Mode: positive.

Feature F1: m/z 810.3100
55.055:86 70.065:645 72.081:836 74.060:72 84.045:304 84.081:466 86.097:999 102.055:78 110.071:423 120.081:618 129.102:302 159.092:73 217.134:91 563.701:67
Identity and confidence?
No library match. No formula scored well. Small ions: 159.092 C10H11N2+, 129.102 C6H13N2O+, 120.081 C8H10N+, 110.071 C5H8N3+, 102.055 C4H8NO2+, 86.097 C5H12N+, 84.081 C5H10N+, 84.045 C4H6NO+, 74.060 C3H8NO+, 72.081 C4H10N+, 70.065 C4H8N+, 55.055 C4H7+. Commonly read as 120.081 (phenylalanine immonium), 110.071 (histidine immonium), 86.097 (leucine or isoleucine immonium), though other structures fit. Eluted at 306 s.

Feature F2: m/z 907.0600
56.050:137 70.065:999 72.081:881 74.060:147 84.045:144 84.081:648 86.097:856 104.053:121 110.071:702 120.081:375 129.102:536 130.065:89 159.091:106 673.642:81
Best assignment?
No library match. No formula scored well. Small ions: 159.091 C10H11N2+, 130.065 C9H8N+, 129.102 C6H13N2O+, 120.081 C8H10N+, 110.071 C5H8N3+, 86.097 C5H12N+, 84.081 C5H10N+, 84.045 C4H6NO+, 74.060 C3H8NO+, 72.081 C4H10N+, 70.065 C4H8N+, 56.050 C3H6N+. Commonly read as 120.081 (phenylalanine immonium), 110.071 (histidine immonium), 86.097 (leucine or isoleucine immonium), though other structures fit. Eluted at 328 s.

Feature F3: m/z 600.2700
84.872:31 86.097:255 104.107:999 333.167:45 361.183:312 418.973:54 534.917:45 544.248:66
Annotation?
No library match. Tentative formulas, best first: C30H44NNaO8P+ (score 0.17, explains 80%). Small ions: 104.107 C5H14NO+, 86.097 C5H12N+. Commonly read as 104.107 (choline), 86.097 (leucine or isoleucine immonium), though other structures fit. Eluted at 376 s.

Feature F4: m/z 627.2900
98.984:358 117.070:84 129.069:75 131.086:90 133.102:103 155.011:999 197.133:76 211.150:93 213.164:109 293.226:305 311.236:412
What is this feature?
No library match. No formula scored well. Small ions: 133.102 C10H13+, 131.086 C10H11+, 117.070 C9H9+. Eluted at 352 s.

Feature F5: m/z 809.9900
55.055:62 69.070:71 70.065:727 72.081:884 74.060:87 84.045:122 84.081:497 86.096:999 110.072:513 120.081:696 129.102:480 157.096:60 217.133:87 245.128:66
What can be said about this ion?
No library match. No formula scored well. Small ions: 120.081 C8H10N+, 110.072 C5H8N3+, 86.096 C5H12N+, 84.081 C5H10N+, 84.045 C4H6NO+, 74.060 C3H8NO+, 72.081 C4H10N+, 70.065 C4H8N+, 69.070 C5H9+, 55.055 C4H7+. Commonly read as 120.081 (phenylalanine immonium), 110.072 (histidine immonium), 86.096 (leucine or isoleucine immonium), though other structures fit. Eluted at 316 s.

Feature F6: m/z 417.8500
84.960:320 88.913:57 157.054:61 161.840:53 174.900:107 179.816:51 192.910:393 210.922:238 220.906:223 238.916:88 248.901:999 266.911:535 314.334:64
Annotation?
Reads as inorganic or metal-containing ion. Confidence 0.80. Eluted at 722 s.

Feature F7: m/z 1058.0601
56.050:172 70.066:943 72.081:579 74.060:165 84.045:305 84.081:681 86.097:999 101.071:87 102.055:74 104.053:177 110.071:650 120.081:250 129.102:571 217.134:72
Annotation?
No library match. No formula scored well. Small ions: 129.102 C6H13N2O+, 120.081 C8H10N+, 110.071 C5H8N3+, 102.055 C4H8NO2+, 101.071 C4H9N2O+, 86.097 C5H12N+, 84.081 C5H10N+, 84.045 C4H6NO+, 74.060 C3H8NO+, 72.081 C4H10N+, 70.066 C4H8N+, 56.050 C3H6N+. Commonly read as 120.081 (phenylalanine immonium), 110.071 (histidine immonium), 86.097 (leucine or isoleucine immonium), though other structures fit. Eluted at 311 s.

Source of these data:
Source: Mus musculus
Acquired on: Q Exactive
Study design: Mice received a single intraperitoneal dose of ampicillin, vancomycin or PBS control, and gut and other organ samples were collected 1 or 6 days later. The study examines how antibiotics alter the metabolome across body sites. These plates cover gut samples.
Extract: methanol-water (1:1)
Material: liver
Method: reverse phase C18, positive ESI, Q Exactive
Dataset: ABX 3D Mouse Plates 1-16
